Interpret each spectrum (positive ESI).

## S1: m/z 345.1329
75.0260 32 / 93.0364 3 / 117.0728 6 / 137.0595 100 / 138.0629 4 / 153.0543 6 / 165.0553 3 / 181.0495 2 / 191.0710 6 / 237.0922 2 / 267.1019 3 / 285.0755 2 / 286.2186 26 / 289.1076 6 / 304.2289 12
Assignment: Ion C19H21O6+, likely [M+H]+ of C19H20O6; structure open. Retention 7.6 min.
Annotated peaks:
m/z 289.1076 C16H17O5+
m/z 153.0543 C8H9O3+
m/z 137.0595 C8H9O2+

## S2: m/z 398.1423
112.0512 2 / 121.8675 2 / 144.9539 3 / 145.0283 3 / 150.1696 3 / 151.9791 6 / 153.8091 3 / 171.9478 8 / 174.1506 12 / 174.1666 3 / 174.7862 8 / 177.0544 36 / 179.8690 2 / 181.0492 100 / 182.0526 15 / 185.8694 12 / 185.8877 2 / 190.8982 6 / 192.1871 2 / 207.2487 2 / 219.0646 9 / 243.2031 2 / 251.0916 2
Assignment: Ranked ion formulas (unconfirmed): C22H24NO4S+ (44% of fragment height). Retention 7.7 min.

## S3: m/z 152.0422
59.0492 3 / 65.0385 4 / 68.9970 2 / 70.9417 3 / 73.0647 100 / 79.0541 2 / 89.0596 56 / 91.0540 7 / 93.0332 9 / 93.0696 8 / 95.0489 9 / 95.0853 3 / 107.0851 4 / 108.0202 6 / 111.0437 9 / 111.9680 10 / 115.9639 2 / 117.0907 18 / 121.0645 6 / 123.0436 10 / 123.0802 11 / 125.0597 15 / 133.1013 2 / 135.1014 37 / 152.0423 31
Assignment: No confident match or formula. Retention 7.4 min.

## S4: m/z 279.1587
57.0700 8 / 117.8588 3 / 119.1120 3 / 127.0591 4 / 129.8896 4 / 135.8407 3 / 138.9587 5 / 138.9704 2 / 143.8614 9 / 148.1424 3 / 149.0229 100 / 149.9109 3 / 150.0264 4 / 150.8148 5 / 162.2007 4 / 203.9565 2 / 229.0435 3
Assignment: Ion C16H23O4+, likely [M+H]+ of C16H22O4; structure open. Class: Benzene and substituted derivatives. Retention 7.5 min.
Annotated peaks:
m/z 149.0229 C8H5O3+
m/z 57.0700 C4H9+
Possible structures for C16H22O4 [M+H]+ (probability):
43% Dibutyl phthalate, CCCCOC(=O)c1ccccc1C(=O)OCCCC
8% Diisobutyl phthalate, CC(C)COC(=O)c1ccccc1C(=O)OCC(C)C
4% Octyl hydrogen phthalate, CCCCCCCCOC(=O)c1ccccc1C(=O)O
45% none of these

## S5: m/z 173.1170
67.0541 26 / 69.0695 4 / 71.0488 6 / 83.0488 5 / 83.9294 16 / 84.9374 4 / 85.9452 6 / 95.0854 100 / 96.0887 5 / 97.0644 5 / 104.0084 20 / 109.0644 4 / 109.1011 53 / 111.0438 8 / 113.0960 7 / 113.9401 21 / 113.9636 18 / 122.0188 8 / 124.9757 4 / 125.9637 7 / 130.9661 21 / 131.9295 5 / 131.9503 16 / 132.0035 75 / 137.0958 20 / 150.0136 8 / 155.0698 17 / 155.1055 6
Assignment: The ion is C9H17O3+. Another ion of the same compound would help confirm this. Retention 7.5 min.

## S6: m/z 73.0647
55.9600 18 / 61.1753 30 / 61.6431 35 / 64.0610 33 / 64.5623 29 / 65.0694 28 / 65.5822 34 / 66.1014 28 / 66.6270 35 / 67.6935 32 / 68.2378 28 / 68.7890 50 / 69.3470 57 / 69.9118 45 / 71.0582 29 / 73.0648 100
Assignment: Ion C4H9O+, likely [M+H]+ of C4H8O; structure open. Retention 7.7 min.

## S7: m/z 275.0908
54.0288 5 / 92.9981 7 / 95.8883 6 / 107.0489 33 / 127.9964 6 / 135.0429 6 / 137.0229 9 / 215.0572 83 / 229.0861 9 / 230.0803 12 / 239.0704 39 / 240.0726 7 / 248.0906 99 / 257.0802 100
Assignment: Ion C15H15O5+, likely [M+H]+ of C15H14O5; structure open. Much of the strong signal is not assigned to this ion. Retention 7.8 min.

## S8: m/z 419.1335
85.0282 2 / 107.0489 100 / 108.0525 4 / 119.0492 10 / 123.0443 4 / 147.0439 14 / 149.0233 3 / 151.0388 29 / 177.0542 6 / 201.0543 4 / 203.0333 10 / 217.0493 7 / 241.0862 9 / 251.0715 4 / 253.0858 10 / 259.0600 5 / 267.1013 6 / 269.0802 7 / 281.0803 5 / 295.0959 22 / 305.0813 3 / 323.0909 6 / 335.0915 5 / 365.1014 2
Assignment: Tentatively O=C1c2ccc(O)c(C3OC(CO)C(O)C(O)C3O)c2OCC1c1ccc(O)cc1 or a related isomer (C21H22O9, [M+H]+). Retention 7.4 min.
Annotated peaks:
m/z 335.0915 C20H15O5+
m/z 323.0909 C19H15O5+
m/z 295.0959 C18H15O4+
m/z 281.0803 C17H13O4+
m/z 269.0802 C16H13O4+
m/z 267.1013 C17H15O3+
m/z 259.0600 C14H11O5+
m/z 253.0858 C16H13O3+
m/z 241.0862 C15H13O3+
m/z 217.0493 C12H9O4+
m/z 203.0333 C11H7O4+
m/z 201.0543 C12H9O3+
m/z 177.0542 C10H9O3+
m/z 151.0388 C8H7O3+
m/z 147.0439 C9H7O2+
m/z 119.0492 C8H7O+
m/z 107.0489 C7H7O+
Possible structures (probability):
9% O=C1c2ccc(O)c(C3OC(CO)C(O)C(O)C3O)c2OCC1c1ccc(O)cc1 as [M+H]+
6% Coatlin A, O=C(c1ccc(O)c(C2OC(CO)C(O)C(O)C2O)c1O)C(O)Cc1ccc(O)cc1 as [M+H-H2O]+
85% none of these

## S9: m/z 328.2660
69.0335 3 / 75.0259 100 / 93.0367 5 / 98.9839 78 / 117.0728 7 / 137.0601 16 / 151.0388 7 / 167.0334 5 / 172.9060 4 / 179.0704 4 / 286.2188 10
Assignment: Mass differences fit C3H6 to 286.2188. Retention 7.6 min.

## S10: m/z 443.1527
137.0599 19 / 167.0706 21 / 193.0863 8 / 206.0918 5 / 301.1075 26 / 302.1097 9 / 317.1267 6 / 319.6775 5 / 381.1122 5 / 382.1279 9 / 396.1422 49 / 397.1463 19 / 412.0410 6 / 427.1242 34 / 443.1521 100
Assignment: By mass alone: 167.0706 C9H11O3+, 137.0599 C8H9O2+. Retention 7.5 min.

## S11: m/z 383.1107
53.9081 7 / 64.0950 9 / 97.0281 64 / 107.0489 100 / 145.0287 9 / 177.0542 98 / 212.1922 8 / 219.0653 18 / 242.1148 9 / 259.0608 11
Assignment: By mass alone: 107.0489 C7H7O+, 97.0281 C5H5O2+. Ranked ion formulas (unconfirmed): C21H19O7+ (77% of fragment height); C15H20N4O6P+ (83% of fragment height). Retention 7.7 min.

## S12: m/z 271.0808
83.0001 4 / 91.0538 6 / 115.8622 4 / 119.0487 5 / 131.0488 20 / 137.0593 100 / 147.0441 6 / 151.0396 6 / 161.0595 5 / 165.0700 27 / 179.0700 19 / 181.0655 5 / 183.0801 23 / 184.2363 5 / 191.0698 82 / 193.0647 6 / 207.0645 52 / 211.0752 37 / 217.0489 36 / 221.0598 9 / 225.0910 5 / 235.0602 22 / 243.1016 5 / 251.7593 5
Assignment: Ion formula probably C12H15O7+. Retention 7.5 min.
Annotated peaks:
m/z 235.0602 C12H11O5+
m/z 217.0489 C12H9O4+
m/z 207.0645 C11H11O4+
m/z 191.0698 C11H11O3+
m/z 179.0700 C10H11O3+
m/z 161.0595 C10H9O2+
m/z 151.0396 C8H7O3+
m/z 147.0441 C9H7O2+
m/z 137.0593 C8H9O2+
m/z 131.0488 C9H7O+
m/z 119.0487 C8H7O+
m/z 91.0538 C7H7+
Possible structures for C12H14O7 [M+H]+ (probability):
5% COc1cc(C(O)C(O)CC(=O)O)c(C=O)cc1O
5% COc1ccc(C=O)c(C(O)C(O)CC(=O)O)c1O
3% 3-(3,5-dioxooxan-2-yl)-5,6-dihydroxy-2-oxohept-3-enal, CC(O)C(O)C=C(C(=O)C=O)C1OCC(=O)CC1=O
87% none of these

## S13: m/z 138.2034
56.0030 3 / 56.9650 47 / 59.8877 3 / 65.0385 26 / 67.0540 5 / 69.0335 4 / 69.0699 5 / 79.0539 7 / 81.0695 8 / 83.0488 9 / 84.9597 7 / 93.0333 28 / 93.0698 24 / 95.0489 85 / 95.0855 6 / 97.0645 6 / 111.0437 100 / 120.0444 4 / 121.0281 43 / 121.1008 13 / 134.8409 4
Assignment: Unassigned. Retention 7.6 min.

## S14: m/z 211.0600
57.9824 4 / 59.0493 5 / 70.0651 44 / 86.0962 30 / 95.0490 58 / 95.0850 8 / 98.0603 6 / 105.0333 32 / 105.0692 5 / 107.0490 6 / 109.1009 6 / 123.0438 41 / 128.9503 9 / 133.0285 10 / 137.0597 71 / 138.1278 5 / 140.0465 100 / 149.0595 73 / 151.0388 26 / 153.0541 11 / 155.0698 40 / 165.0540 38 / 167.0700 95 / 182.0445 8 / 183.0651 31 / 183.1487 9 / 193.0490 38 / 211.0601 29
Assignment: Mass differences fit H2O to 193.0490, CO2 to 167.0700, CH2O2 to 165.0540, C2H2O3 to 137.0597. By mass alone: 123.0438 C7H7O2+, 107.0490 C7H7O+, 95.0490 C6H7O+. Retention 7.7 min.

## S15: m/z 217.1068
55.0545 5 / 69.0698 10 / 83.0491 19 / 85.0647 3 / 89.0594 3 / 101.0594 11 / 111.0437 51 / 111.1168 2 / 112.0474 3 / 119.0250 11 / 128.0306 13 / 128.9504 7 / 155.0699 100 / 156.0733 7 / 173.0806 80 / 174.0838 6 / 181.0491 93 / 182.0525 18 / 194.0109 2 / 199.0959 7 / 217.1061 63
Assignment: Tentatively Lactone G (AA-DEG), O=C1CCCCC(=O)OCCOCCO1 or a related isomer (C10H16O5, [M+H]+). Retention 7.6 min.
Annotated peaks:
m/z 217.1061 precursor
m/z 199.0959 C10H15O4+
m/z 173.0806 C8H13O4+
m/z 155.0699 C8H11O3+
m/z 111.0437 C6H7O2+
m/z 101.0594 C5H9O2+
m/z 83.0491 C5H7O+
m/z 69.0698 C5H9+
m/z 55.0545 C4H7+
Possible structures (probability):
44% Lactone G (AA-DEG), O=C1CCCCC(=O)OCCOCCO1 as [M+H]+
7% bis(2-hydroxyethyl) hexanedioate, O=C(CCCCC(=O)OCCO)OCCO as [M+H-H2O]+
6% 6-[2-(2-hydroxyethoxy)ethoxy]-6-oxohexanoic acid, O=C(O)CCCCC(=O)OCCOCCO as [M+H-H2O]+
43% none of these

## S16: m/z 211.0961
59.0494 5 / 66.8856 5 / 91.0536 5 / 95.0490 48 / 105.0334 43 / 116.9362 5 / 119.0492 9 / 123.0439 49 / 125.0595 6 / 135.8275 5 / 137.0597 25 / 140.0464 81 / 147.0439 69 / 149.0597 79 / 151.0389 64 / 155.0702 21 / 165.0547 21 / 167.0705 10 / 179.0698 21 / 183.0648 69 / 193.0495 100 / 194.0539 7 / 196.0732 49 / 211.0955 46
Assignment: Ion formula probably C11H15O4+. Retention 7.4 min.
Annotated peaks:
m/z 211.0955 precursor
m/z 196.0732 C10H12O4+•
m/z 183.0648 C9H11O4+
m/z 179.0698 C10H11O3+
m/z 167.0705 C9H11O3+
m/z 165.0547 C9H9O3+
m/z 155.0702 C8H11O3+
m/z 151.0389 C8H7O3+
m/z 149.0597 C9H9O2+
m/z 147.0439 C9H7O2+
m/z 140.0464 C7H8O3+•
m/z 137.0597 C8H9O2+
m/z 125.0595 C7H9O2+
m/z 123.0439 C7H7O2+
m/z 119.0492 C8H7O+
m/z 105.0334 C7H5O+
m/z 95.0490 C6H7O+
m/z 91.0536 C7H7+
m/z 59.0494 C3H7O+

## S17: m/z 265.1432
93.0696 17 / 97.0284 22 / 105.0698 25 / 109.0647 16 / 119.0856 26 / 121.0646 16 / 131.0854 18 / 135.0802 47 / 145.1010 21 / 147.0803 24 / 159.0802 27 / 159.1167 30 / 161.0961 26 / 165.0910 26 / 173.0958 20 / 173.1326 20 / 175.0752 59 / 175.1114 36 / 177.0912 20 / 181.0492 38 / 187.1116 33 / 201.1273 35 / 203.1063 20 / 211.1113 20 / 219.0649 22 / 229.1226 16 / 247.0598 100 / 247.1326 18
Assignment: Ion C15H21O4+, likely [M+H]+ of C15H20O4; structure open. Retention 7.6 min.
Annotated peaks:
m/z 247.1326 C15H19O3+
m/z 229.1226 C15H17O2+
m/z 211.1113 C15H15O+
m/z 203.1063 C13H15O2+
m/z 201.1273 C14H17O+
m/z 187.1116 C13H15O+
m/z 181.0492 C9H9O4+
m/z 177.0912 C11H13O2+
m/z 175.1114 C12H15O+
m/z 175.0752 C11H11O2+
m/z 173.1326 C13H17+
m/z 173.0958 C12H13O+
m/z 165.0910 C10H13O2+
m/z 161.0961 C11H13O+
m/z 159.1167 C12H15+
m/z 159.0802 C11H11O+
m/z 147.0803 C10H11O+
m/z 145.1010 C11H13+
m/z 135.0802 C9H11O+
m/z 131.0854 C10H11+
m/z 121.0646 C8H9O+
m/z 119.0856 C9H11+
m/z 109.0647 C7H9O+
m/z 105.0698 C8H9+
m/z 97.0284 C5H5O2+
m/z 93.0696 C7H9+

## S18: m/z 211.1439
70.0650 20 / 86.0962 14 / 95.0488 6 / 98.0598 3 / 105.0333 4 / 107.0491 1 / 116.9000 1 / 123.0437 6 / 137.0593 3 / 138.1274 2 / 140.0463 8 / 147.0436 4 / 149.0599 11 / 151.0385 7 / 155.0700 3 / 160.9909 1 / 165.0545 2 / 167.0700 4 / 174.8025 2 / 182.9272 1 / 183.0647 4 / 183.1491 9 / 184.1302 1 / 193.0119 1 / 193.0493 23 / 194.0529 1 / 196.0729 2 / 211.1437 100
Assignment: The ion is C11H19N2O2+. Class: Carboxylic acids and derivatives. Retention 7.5 min.
Annotated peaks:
m/z 211.1437 precursor
m/z 183.1491 C10H19N2O+
m/z 138.1274 C9H16N+
m/z 137.0593 C8H9O2+
m/z 123.0437 C7H7O2+
m/z 107.0491 C7H7O+
m/z 105.0333 C7H5O+
m/z 98.0598 C5H8NO+
m/z 95.0488 C6H7O+
m/z 86.0962 C5H12N+
m/z 70.0650 C4H8N+

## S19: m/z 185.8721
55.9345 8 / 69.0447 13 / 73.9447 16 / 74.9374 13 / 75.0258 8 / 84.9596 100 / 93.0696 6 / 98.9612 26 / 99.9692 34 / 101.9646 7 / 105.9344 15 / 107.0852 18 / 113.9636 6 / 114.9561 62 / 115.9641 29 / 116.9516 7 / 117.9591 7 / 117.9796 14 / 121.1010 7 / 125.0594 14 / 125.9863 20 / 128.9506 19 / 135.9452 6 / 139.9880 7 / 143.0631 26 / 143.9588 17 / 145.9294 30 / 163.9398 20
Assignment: Reads as inorganic or metal-containing ion. Retention 7.7 min.

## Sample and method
The study covers: Aspergillaceae sp., Meruliaceae sp.
Mass spectrometer: Q Exactive Plus
This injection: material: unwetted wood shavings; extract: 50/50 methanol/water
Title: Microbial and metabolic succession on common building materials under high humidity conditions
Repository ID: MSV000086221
